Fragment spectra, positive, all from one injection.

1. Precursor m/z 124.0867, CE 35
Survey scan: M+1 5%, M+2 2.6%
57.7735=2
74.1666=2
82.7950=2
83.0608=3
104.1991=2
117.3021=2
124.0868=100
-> Ion formula C6H10N3+; adduct and structure open. A better scan would help confirm this. Eluted at 25.3 min.

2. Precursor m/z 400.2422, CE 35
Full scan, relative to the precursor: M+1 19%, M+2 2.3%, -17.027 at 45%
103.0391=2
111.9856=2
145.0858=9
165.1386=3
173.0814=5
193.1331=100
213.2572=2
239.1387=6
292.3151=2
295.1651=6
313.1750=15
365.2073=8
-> Formula candidates: C19H34N3O6+, score 0.84. The first would be C19H33N3O6 as [M+H]+. Assuming C19H34N3O6+: peaks explained: 365.2073 C19H29N2O5+, 313.1750 C15H25N2O5+, 295.1651 C15H23N2O4+, 239.1387 C12H19N2O3+, 193.1331 C11H17N2O+, 173.0814 C8H13O4+, 145.0858 C7H13O3+. Eluted at 25.3 min.

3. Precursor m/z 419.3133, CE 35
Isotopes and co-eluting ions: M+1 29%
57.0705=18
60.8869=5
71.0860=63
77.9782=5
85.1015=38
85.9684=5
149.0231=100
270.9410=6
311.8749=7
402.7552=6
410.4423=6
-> Ion C26H43O4+, likely [M+H]+ of C26H42O4; structure open. Class: Benzene and substituted derivatives. Confidence 0.97. Eluted at 25.0 min.
Structure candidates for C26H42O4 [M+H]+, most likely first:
- Diisononyl phthalate, CC(C)CCCCCCOC(=O)c1ccccc1C(=O)OCCCCCCC(C)C 30%
- Bis(3,5,5-trimethylhexyl) phthalate, CC(CCOC(=O)c1ccccc1C(=O)OCCC(C)CC(C)(C)C)CC(C)(C)C 5%
- bis(2,4-dimethylheptyl) benzene-1,2-dicarboxylate, CCCC(C)CC(C)COC(=O)c1ccccc1C(=O)OCC(C)CC(C)CCC 3%
- other 62%
Fragment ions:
- 57.0705 = C4H9+
- 71.0860 = C5H11+
- 85.1015 = C6H13+
- 149.0231 = C8H5O3+

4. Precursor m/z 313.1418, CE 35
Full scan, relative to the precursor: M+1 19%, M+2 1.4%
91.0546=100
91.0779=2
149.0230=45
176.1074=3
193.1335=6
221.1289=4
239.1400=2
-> Likely Benzyl butyl phthalate, CCCCOC(=O)c1ccccc1C(=O)OCc1ccccc1 or a close isomer (C19H20O4, [M+H]+). Class: Benzene and substituted derivatives. Confidence 0.86. Eluted at 25.5 min.
Structure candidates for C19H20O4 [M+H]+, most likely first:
- Benzyl butyl phthalate, CCCCOC(=O)c1ccccc1C(=O)OCc1ccccc1 86%
- other 14%
Fragment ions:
- 91.0546 = C7H7+
- 149.0230 = C8H5O3+ (loss of C11H16O)

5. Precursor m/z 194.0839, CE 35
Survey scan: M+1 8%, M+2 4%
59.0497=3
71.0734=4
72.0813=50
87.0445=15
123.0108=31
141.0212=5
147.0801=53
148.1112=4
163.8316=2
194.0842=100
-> Ion C7H16NO3S+, likely [M+H-H2O]+ of C7H17NO4S; structure open. A better scan would help confirm this. Confidence 0.71. Eluted at 25.2 min.
Structure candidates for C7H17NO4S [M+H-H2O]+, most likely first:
- 3-[2-hydroxypropyl(methyl)amino]propane-1-sulfonic acid, CC(O)CN(C)CCCS(=O)(=O)O 32%
- other 68%
Fragment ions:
- 59.0497 = C3H7O+ (loss of C4H9NO2S)
- 72.0813 = C4H10N+ (loss of C3H6O3S)
- 87.0445 = C4H7O2+ (loss of C3H9NOS)
- 123.0108 = C3H7O3S+ (loss of C4H9N)
- 194.0842 = C7H16NO3S+ (precursor)

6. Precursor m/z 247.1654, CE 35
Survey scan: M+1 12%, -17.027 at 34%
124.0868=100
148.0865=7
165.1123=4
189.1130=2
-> Tentative composition C12H19N6+. Confidence 0.74. Eluted at 25.2 min.
Fragment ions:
- 124.0868 = C6H10N3+ (loss of C6H9N3)
- 148.0865 = C8H10N3+ (loss of C4H9N3)

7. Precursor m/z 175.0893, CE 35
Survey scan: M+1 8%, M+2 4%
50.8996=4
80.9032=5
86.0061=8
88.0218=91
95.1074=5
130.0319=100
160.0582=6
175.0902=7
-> Tentatively N,N-dimethylmorpholine-4-carbothioamide, CN(C)C(=S)N1CCOCC1 (C7H14N2OS, [M+H]+). Confidence 0.58. Eluted at 25.0 min.
Structure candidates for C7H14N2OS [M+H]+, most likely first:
- N,N-dimethylmorpholine-4-carbothioamide, CN(C)C(=S)N1CCOCC1 58%
- other 42%
Fragment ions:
- 86.0061 = C3H4NS+ (loss of C4H11NO)
- 88.0218 = C3H6NS+ (loss of C4H9NO)
- 130.0319 = C5H8NOS+ (loss of C2H7N)
- 175.0902 = C7H15N2OS+ (precursor)

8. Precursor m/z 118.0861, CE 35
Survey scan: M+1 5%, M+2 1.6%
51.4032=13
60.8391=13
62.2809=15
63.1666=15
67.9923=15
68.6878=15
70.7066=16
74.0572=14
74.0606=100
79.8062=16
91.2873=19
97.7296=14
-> Ion formula C5H12NO2+; adduct and structure open. A better scan would help confirm this. Some main peaks are unassigned, so the spectrum may be mixed. Eluted at 25.0 min.

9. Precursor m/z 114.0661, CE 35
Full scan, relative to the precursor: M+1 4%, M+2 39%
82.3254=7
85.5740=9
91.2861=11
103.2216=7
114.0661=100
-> Tentative composition C4H8N3O+. A better scan would help confirm this. Eluted at 25.2 min.

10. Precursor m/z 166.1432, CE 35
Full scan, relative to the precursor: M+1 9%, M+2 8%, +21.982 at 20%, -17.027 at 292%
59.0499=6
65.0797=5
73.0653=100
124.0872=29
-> Ion C7H20NO3+, likely [M+NH4]+ of C7H16O3; structure open. Class: Organooxygen compounds. Confidence 0.78. Eluted at 25.1 min.
Fragment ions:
- 59.0499 = C3H7O+ (loss of C4H13NO2)
- 73.0653 = C4H9O+ (loss of C3H11NO2)

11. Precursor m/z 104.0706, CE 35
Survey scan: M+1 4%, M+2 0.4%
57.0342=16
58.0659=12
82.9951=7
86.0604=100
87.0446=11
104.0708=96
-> Tentatively 3-aminoisobutanoic acid, CC(CN)C(=O)O (C4H9NO2, [M+H]+). Confidence 0.62. Eluted at 25.2 min.
Structure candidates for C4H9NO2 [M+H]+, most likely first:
- 3-aminoisobutanoic acid, CC(CN)C(=O)O 62%
- other 38%
Fragment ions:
- 57.0342 = C3H5O+ (loss of CH5NO)
- 58.0659 = C3H8N+ (loss of CH2O2)
- 86.0604 = C4H8NO+ (loss of H2O)
- 87.0446 = C4H7O2+ (loss of NH3)
- 104.0708 = C4H10NO2+ (precursor)

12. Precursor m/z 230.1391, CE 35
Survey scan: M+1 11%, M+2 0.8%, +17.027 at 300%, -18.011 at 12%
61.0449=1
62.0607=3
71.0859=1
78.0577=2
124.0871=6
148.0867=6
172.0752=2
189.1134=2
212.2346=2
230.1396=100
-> Ion formula C12H16N5+; adduct and structure open. A better scan would help confirm this. Confidence 0.95. Eluted at 25.3 min.
Fragment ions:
- 71.0859 = C5H11+ (loss of C7H5N5)
- 124.0871 = C6H10N3+ (loss of C6H6N2)
- 148.0867 = C8H10N3+ (loss of C4H6N2)
- 189.1134 = C10H13N4+ (loss of C2H3N)
- 230.1396 = C12H16N5+ (precursor)

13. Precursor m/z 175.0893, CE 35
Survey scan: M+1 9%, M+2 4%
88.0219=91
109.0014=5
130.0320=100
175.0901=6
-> Tentatively N,N-dimethylmorpholine-4-carbothioamide, CN(C)C(=S)N1CCOCC1 (C7H14N2OS, [M+H]+). A better scan would help confirm this. Confidence 0.55. Eluted at 25.4 min.
Structure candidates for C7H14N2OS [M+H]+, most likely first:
- N,N-dimethylmorpholine-4-carbothioamide, CN(C)C(=S)N1CCOCC1 55%
- other 45%
Fragment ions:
- 88.0219 = C3H6NS+ (loss of C4H9NO)
- 130.0320 = C5H8NOS+ (loss of C2H7N)
- 175.0901 = C7H15N2OS+ (precursor)

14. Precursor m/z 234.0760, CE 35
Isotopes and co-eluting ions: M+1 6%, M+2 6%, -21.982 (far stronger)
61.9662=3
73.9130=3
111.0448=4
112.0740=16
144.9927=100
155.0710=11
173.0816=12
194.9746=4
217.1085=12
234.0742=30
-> Tentatively C[N+](C)(CCO)CCCS(=O)(=O)[O-] (C7H17NO4S, [M+Na]+). Class: Organic sulfonic acids and derivatives. Confidence 0.59. Eluted at 25.2 min.
Structure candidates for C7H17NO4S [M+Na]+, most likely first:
- C[N+](C)(CCO)CCCS(=O)(=O)[O-] 59%
- other 41%
Fragment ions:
- 111.0448 = C6H7O2+ (loss of CH10NNaO2S)
- 112.0740 = C4H11NNaO+ (loss of C3H6O3S)
- 144.9927 = C3H6NaO3S+ (loss of C4H11NO)
- 234.0742 = C7H17NNaO4S+ (precursor)

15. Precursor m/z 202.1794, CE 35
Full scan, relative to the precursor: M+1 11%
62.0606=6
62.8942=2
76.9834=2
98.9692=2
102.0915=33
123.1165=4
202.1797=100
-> [M+H]+ of C11H23NO2, probably 4-Hydroxy-1-(2-hydroxyethyl)-2,2,6,6-tetramethylpiperidine, CC1(C)CC(O)CC(C)(C)N1CCO. Class: Piperidines. Confidence 0.77. Eluted at 25.3 min.
Structure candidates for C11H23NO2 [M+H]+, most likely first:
- 4-Hydroxy-1-(2-hydroxyethyl)-2,2,6,6-tetramethylpiperidine, CC1(C)CC(O)CC(C)(C)N1CCO 77%
- 1-(2-hydroxyethyl)-2,2,5,6-tetramethylpiperidin-4-ol, CC1C(O)CC(C)(C)N(CCO)C1C 4%
- 1-(2-hydroxyethyl)-2,2,5,5-tetramethylpiperidin-4-ol, CC1(C)CN(CCO)C(C)(C)CC1O 4%
- other 15%
Fragment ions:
- 62.0606 = C2H8NO+ (loss of C9H16O)
- 102.0915 = C5H12NO+ (loss of C6H12O)
- 123.1165 = C9H15+ (loss of C2H9NO2)
- 202.1797 = C11H24NO2+ (precursor)

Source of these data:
Sample origin: Mus musculus
Mass spectrometer: Thermo Q Exactive Orbitrap
Study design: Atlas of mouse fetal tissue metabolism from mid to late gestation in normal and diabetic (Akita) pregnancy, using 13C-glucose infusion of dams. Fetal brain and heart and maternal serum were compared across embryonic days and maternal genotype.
Treatment: 13C-glucose infusion of dam for 3 hours
Health: normal pregnancy (euglycemic)
Material: fetal brain
Time: embryonic day 15
Genotype: wild type dam
Data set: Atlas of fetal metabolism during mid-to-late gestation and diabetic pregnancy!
